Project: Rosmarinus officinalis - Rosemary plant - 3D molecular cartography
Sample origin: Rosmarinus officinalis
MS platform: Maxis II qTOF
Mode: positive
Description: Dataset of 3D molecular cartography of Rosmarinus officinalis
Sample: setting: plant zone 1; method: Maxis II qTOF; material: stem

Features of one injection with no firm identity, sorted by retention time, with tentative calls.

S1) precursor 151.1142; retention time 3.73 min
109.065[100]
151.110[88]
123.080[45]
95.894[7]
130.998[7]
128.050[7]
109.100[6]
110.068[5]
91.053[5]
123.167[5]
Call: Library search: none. Formula: undetermined.

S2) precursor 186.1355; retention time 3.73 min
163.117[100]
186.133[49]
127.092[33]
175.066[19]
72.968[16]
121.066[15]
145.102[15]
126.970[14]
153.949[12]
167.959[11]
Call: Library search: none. Formula: undetermined.

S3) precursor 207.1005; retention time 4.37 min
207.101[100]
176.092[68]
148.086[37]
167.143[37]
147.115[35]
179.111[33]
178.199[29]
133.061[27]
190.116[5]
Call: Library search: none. Formula: undetermined. By mass alone: 148.086 C8H10N3+.
